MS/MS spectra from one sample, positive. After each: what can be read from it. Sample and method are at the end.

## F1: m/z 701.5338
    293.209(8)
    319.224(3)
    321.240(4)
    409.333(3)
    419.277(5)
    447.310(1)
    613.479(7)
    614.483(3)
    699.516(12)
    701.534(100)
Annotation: Ion formula probably C41H74NaO7+. (p = 0.82). tR 11.6 min.

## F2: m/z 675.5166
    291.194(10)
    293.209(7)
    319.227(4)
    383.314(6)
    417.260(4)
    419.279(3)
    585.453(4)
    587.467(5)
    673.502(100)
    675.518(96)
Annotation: Ion formula probably C39H72NaO7+. This scan alone may not settle the call. tR 11.4 min.

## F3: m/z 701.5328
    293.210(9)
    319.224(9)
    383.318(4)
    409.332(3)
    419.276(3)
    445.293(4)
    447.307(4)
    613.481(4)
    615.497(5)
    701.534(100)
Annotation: Ion formula probably C41H74NaO7+. tR 11.8 min.

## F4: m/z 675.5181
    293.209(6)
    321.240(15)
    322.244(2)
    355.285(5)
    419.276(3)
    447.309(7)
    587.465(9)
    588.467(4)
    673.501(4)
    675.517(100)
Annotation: Ion formula probably C39H72NaO7+. tR 11.5 min.

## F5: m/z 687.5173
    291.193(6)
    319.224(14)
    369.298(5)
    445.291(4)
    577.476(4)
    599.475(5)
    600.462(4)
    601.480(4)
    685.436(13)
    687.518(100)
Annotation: Ion formula probably C40H72NaO7+. tR 11.5 min.

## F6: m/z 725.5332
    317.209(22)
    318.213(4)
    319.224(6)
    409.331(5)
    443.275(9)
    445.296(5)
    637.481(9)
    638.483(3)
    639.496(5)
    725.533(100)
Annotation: C43H74NaO7+; most likely C43H74O7 as [M+Na]+. No structure assigned. Class: Glycerolipids. (p = 0.72). tR 11.5 min.

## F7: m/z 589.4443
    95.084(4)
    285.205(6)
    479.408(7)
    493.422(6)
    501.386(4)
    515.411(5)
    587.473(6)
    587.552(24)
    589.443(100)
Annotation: Ion formula probably C34H62NaO6+. tR 11.5 min.

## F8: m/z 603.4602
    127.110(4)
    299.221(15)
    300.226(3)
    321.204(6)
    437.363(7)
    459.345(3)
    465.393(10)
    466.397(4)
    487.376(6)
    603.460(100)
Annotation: Ion formula probably C35H64NaO6+. tR 11.7 min.

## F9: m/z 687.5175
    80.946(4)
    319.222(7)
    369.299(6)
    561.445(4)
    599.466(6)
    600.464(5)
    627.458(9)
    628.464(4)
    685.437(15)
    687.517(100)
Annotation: Ion formula probably C40H72NaO7+. (p = 0.71). tR 11.4 min.

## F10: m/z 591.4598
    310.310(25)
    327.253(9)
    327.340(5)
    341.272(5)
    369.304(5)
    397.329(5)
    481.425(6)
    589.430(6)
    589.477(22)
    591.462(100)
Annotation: Ion formula probably C34H64NaO6+. This scan alone may not settle the call. tR 11.9 min.

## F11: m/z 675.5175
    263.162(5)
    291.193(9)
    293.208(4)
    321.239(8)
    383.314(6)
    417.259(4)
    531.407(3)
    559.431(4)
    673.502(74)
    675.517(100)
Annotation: Ion formula probably C39H72NaO7+. This scan alone may not settle the call. tR 11.4 min.

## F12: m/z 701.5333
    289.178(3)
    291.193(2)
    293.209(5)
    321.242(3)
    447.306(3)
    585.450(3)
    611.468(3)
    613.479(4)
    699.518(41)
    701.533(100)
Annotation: Ion formula probably C41H74NaO7+. This scan alone may not settle the call. tR 11.5 min.

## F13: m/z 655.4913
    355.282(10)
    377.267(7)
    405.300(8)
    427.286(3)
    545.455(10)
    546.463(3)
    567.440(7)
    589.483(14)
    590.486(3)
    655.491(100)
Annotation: C39H68NaO6+; most likely C39H68O6 as [M+Na]+. No structure assigned. Class: Glycerolipids. (p = 0.81). tR 11.9 min.

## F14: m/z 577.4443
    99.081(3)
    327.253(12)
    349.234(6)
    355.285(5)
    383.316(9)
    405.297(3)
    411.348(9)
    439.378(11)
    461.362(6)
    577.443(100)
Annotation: Ion formula probably C33H62NaO6+. tR 11.6 min.

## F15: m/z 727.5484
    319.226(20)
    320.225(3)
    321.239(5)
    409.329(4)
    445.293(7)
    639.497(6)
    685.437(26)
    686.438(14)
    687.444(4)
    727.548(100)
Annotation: Ion formula probably C43H76NaO7+. tR 11.8 min.

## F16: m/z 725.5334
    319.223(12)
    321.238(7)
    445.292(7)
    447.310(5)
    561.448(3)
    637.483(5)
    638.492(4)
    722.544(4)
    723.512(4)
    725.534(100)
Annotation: Ion formula probably C43H74NaO7+. This scan alone may not settle the call. (p = 0.71). tR 11.4 min.

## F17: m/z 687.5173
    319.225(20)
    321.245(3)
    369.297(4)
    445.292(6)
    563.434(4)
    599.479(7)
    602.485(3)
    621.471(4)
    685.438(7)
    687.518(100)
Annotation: Ion formula probably C40H72NaO7+. tR 11.5 min.

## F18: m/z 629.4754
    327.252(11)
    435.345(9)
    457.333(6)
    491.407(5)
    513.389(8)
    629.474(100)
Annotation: Ion formula probably C37H66NaO6+. tR 11.8 min.

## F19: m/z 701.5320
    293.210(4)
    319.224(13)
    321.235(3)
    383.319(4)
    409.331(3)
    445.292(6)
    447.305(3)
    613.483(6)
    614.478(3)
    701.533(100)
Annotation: Ion formula probably C41H74NaO7+. tR 11.7 min.

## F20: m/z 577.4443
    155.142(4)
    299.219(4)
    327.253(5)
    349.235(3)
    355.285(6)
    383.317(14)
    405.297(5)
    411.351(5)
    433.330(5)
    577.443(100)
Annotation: Composition C33H62NaO6+; not identified further. tR 11.6 min.

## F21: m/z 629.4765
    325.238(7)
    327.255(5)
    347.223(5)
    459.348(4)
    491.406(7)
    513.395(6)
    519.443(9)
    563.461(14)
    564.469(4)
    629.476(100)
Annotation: Ion formula probably C37H66NaO6+. tR 11.8 min.

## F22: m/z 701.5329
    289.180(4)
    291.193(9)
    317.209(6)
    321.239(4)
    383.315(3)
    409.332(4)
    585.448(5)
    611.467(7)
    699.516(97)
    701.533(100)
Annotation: Ion formula probably C41H74NaO7+. This scan alone may not settle the call. tR 11.5 min.

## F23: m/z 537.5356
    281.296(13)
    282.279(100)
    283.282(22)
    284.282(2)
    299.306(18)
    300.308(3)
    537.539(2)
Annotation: Tentatively N-[2-(hexadecanoylamino)ethyl]hexadecanamide, CCCCCCCCCCCCCCCC(=O)NCCNC(=O)CCCCCCCCCCCCCCC or a related isomer (C34H68N2O2, [M+H]+). Class: Fatty Acyls. (p = 0.68). tR 12.0 min.
Structure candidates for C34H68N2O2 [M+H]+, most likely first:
- N-[2-(hexadecanoylamino)ethyl]hexadecanamide, CCCCCCCCCCCCCCCC(=O)NCCNC(=O)CCCCCCCCCCCCCCC, p=0.68
- something else, p=0.32

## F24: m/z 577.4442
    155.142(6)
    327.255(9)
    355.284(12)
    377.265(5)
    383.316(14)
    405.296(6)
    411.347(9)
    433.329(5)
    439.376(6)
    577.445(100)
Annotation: Ion formula probably C33H62NaO6+. tR 11.6 min.

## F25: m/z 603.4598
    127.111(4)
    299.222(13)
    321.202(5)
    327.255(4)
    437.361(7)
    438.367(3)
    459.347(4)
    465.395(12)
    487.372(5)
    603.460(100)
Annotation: Ion formula probably C35H64NaO6+. tR 11.7 min.

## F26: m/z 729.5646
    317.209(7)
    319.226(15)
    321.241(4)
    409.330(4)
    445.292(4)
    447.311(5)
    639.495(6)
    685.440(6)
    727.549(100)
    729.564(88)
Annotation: Ion formula probably C43H78NaO7+. This scan alone may not settle the call. tR 11.9 min.

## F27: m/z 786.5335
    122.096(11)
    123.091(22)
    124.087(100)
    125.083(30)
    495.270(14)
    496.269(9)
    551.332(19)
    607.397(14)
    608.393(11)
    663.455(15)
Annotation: Fragments with one fitting formula: 124.087 C6H10N3+, 123.091 C7H11N2+, 122.096 C8H12N+. No confident formula. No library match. tR 11.8 min.

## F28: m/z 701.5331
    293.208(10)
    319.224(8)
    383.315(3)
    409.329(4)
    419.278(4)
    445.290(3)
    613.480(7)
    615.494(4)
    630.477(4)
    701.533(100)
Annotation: Ion formula probably C41H74NaO7+. tR 11.8 min.

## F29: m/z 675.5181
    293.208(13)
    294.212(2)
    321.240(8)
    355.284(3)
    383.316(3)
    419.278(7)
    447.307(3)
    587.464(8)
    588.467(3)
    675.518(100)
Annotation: Ion formula probably C39H72NaO7+. tR 11.6 min.

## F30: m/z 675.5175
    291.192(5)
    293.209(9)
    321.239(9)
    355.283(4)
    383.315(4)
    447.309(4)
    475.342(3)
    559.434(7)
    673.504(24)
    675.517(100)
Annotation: Composition C39H72NaO7+; not identified further. Class: Glycerolipids. (p = 0.91). tR 11.5 min.

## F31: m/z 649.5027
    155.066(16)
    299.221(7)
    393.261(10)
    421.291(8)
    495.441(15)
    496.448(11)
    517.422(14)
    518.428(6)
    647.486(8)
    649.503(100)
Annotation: Ion formula probably C37H70NaO7+. (p = 0.73). tR 11.9 min.

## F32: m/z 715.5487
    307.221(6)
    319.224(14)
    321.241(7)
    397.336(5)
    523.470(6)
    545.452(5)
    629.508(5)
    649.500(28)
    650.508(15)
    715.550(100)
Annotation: Ion formula probably C43H72N4NaO3+. This scan alone may not settle the call. (p = 0.76). tR 12.0 min.

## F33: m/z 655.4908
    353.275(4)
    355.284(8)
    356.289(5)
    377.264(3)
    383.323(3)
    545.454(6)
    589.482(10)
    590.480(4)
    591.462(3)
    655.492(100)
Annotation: C39H68NaO6+; most likely C39H68O6 as [M+Na]+. No structure assigned. (p = 0.77). tR 11.9 min.

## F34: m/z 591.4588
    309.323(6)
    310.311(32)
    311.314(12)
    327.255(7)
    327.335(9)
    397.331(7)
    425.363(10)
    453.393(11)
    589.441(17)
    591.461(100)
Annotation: Ion formula probably C34H64NaO6+. This scan alone may not settle the call. tR 11.9 min.

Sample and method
Source given for the study: food metagenome
Mass spectrometer: maXis
Material: cow milk
Extract: ethanol
Method: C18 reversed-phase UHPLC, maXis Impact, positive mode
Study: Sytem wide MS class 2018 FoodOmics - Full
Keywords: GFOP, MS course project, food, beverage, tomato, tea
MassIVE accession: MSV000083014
